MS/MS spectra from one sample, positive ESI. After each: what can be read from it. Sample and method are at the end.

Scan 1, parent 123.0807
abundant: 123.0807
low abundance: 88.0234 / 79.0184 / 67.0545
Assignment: Likely formula C8H10O ([M+H]+, ion C8H11O+). RT = 6.1 min.
Candidates for C8H10O [M+H]+, with the chance of each: 2-Phenylethanol, OCCc1ccccc1 (0.13); 2-Methylbenzyl alcohol, Cc1ccccc1CO (0.10); 4-Methylbenzyl alcohol, Cc1ccc(CO)cc1 (0.08); something else (0.69)

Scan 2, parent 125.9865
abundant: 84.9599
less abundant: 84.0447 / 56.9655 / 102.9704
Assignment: Reads as calcium adduct ion (CaC3H4NO2+). RT = 6.1 min

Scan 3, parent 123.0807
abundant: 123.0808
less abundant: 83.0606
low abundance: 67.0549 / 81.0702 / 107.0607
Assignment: Losses from the precursor: C2H2O to 81.0702. Likely formula C8H10O ([M+H]+, ion C8H11O+). RT = 6.2 min

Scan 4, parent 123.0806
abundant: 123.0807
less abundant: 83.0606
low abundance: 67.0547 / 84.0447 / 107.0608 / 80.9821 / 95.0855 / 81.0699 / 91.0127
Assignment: Losses from the precursor: CO to 95.0855, C2H2O to 81.0699. Ion formula C8H11O+; adduct and structure open. A better scan would help confirm this. RT = 6.3 min

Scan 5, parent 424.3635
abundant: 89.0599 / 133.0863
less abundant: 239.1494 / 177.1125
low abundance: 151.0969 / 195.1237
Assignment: Likely Laureth-5, CCCCCCCCCCCCOCCOCCOCCOCCOCCO or a close isomer (C22H46O6, [M+NH4]+). RT = 6.4 min.
Candidates for C22H46O6 [M+NH4]+, with the chance of each: Laureth-5, CCCCCCCCCCCCOCCOCCOCCOCCOCCO (0.49); CCCCCCCCCCC(C)OCCOCCOCCOCCOCCO (0.17); CCCCCCCCCC(CC)OCCOCCOCCOCCOCCO (0.09); CCCCCCCC(CCCC)OCCOCCOCCOCCOCCO (0.04); something else (0.21)

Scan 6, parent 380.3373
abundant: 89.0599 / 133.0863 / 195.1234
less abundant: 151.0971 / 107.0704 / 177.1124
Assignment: [M+NH4]+ of C20H42O5; a weak lead is 3,6,9,12-Tetraoxatetracosan-1-ol, CCCCCCCCCCCCOCCOCCOCCOCCO or something close to it. Likely class: Organooxygen compounds. RT = 6.4 min.
Candidates for C20H42O5 [M+NH4]+, with the chance of each: 3,6,9,12-Tetraoxatetracosan-1-ol, CCCCCCCCCCCCOCCOCCOCCOCCO (0.69); 2-[2-[2-(2-dodecan-2-yloxyethoxy)ethoxy]ethoxy]ethanol, CCCCCCCCCCC(C)OCCOCCOCCOCCO (0.09); 2-[2-[2-(2-dodecan-3-yloxyethoxy)ethoxy]ethoxy]ethanol, CCCCCCCCCC(CC)OCCOCCOCCOCCO (0.06); something else (0.16)

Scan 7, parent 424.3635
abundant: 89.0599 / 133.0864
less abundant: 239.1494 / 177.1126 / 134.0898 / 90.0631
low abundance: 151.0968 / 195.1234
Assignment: Likely Laureth-5, CCCCCCCCCCCCOCCOCCOCCOCCOCCO or a close isomer (C22H46O6, [M+NH4]+). Likely class: Organooxygen compounds. RT = 6.4 min.
Candidates for C22H46O6 [M+NH4]+, with the chance of each: Laureth-5, CCCCCCCCCCCCOCCOCCOCCOCCOCCO (0.49); CCCCCCCCCCC(C)OCCOCCOCCOCCOCCO (0.17); CCCCCCCCCC(CC)OCCOCCOCCOCCOCCO (0.09); CCCCCCCC(CCCC)OCCOCCOCCOCCOCCO (0.04); something else (0.21)

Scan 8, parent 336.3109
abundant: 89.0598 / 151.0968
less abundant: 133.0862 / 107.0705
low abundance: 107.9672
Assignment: Likely Triethylene Glycol Monododecyl Ether, CCCCCCCCCCCCOCCOCCOCCO or a close isomer (C18H38O4, [M+NH4]+). Likely class: Organooxygen compounds. RT = 6.4 min.
Candidates for C18H38O4 [M+NH4]+, with the chance of each: Triethylene Glycol Monododecyl Ether, CCCCCCCCCCCCOCCOCCOCCO (0.77); 2-[2-(2-dodecan-2-yloxyethoxy)ethoxy]ethanol, CCCCCCCCCCC(C)OCCOCCOCCO (0.05); 2-[2-(2-dodecan-3-yloxyethoxy)ethoxy]ethanol, CCCCCCCCCC(CC)OCCOCCOCCO (0.04); something else (0.14)

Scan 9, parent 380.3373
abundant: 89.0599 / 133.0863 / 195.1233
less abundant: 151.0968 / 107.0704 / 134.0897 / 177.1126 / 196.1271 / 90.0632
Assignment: [M+NH4]+ of C20H42O5; a weak lead is 3,6,9,12-Tetraoxatetracosan-1-ol, CCCCCCCCCCCCOCCOCCOCCOCCO or something close to it. Likely class: Organooxygen compounds. RT = 6.4 min.
Candidates for C20H42O5 [M+NH4]+, with the chance of each: 3,6,9,12-Tetraoxatetracosan-1-ol, CCCCCCCCCCCCOCCOCCOCCOCCO (0.69); 2-[2-[2-(2-dodecan-2-yloxyethoxy)ethoxy]ethoxy]ethanol, CCCCCCCCCCC(C)OCCOCCOCCOCCO (0.09); 2-[2-[2-(2-dodecan-3-yloxyethoxy)ethoxy]ethoxy]ethanol, CCCCCCCCCC(CC)OCCOCCOCCOCCO (0.06); something else (0.16)

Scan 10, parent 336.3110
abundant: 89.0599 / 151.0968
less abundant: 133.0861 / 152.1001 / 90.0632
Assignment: Likely Triethylene Glycol Monododecyl Ether, CCCCCCCCCCCCOCCOCCOCCO or a close isomer (C18H38O4, [M+NH4]+). Likely class: Organooxygen compounds. RT = 6.4 min.
Candidates for C18H38O4 [M+NH4]+, with the chance of each: Triethylene Glycol Monododecyl Ether, CCCCCCCCCCCCOCCOCCOCCO (0.77); 2-[2-(2-dodecan-2-yloxyethoxy)ethoxy]ethanol, CCCCCCCCCCC(C)OCCOCCOCCO (0.05); 2-[2-(2-dodecan-3-yloxyethoxy)ethoxy]ethanol, CCCCCCCCCC(CC)OCCOCCOCCO (0.04); something else (0.14)

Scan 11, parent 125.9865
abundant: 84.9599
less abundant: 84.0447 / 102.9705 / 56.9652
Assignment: Reads as calcium adduct ion (CaC3H4NO2+). RT = 6.5 min

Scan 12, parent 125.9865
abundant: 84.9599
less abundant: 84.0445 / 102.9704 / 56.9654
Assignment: Reads as calcium adduct ion (CaC3H4NO2+). RT = 6.6 min

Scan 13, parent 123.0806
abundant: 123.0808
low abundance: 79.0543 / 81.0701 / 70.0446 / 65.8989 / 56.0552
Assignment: Losses from the precursor: C2H2O to 81.0701. Likely formula C8H10O ([M+H]+, ion C8H11O+). RT = 6.6 min

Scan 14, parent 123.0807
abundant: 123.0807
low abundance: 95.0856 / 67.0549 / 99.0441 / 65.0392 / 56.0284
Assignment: Losses from the precursor: CO to 95.0856. Likely formula C8H10O ([M+H]+, ion C8H11O+). RT = 6.7 min.
Candidates for C8H10O [M+H]+, with the chance of each: bicyclo[2.2.1]hept-1-ene-2-carbaldehyde, O=CC1=C2CCC(C1)C2 (0.05); 2-cyclopenta-2,4-dien-1-ylpropanal, CC(C=O)C1C=CC=C1 (0.04); octa-4,6,7-trien-2-one, C=C=CC=CCC(C)=O (0.04); something else (0.87)

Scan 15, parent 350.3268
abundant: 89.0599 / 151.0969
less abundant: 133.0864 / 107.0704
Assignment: [M+NH4]+ of C19H40O4; a weak lead is 2-[2-(2-tridecoxyethoxy)ethoxy]ethanol, CCCCCCCCCCCCCOCCOCCOCCO or something close to it. Likely class: Organooxygen compounds. RT = 6.7 min.
Candidates for C19H40O4 [M+NH4]+, with the chance of each: 2-[2-(2-tridecoxyethoxy)ethoxy]ethanol, CCCCCCCCCCCCCOCCOCCOCCO (0.50); 2-[2-(2-tridecan-2-yloxyethoxy)ethoxy]ethanol, CCCCCCCCCCCC(C)OCCOCCOCCO (0.09); something else (0.41)

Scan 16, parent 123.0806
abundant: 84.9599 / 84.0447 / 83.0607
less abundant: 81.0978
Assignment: Best ion formula, uncertain: C8H11O+. A better scan would help confirm this. Some main peaks are unassigned, so the spectrum may be mixed. RT = 6.8 min

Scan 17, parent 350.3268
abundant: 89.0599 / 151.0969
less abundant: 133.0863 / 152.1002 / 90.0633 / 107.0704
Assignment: [M+NH4]+ of C19H40O4; a weak lead is 2-[2-(2-tridecoxyethoxy)ethoxy]ethanol, CCCCCCCCCCCCCOCCOCCOCCO or something close to it. Likely class: Organooxygen compounds. RT = 6.8 min.
Candidates for C19H40O4 [M+NH4]+, with the chance of each: 2-[2-(2-tridecoxyethoxy)ethoxy]ethanol, CCCCCCCCCCCCCOCCOCCOCCO (0.50); 2-[2-(2-tridecan-2-yloxyethoxy)ethoxy]ethanol, CCCCCCCCCCCC(C)OCCOCCOCCO (0.09); something else (0.41)

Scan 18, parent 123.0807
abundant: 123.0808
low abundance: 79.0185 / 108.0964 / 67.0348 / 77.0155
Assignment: Best ion formula, uncertain: C8H11O+. May be an in-source fragment. RT = 6.8 min

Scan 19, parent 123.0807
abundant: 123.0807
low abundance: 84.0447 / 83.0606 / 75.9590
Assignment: Ion formula C8H11O+; adduct and structure open. A better scan would help confirm this. RT = 6.8 min

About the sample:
Sample origin: Homo sapiens
MS platform: Q Exactive
Treatment: hydrogen peroxide bleaching
Material: tooth crown (enamel and dentin)
Method: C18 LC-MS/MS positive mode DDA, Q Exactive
Title: phase 3 300 human teeth samples
Repository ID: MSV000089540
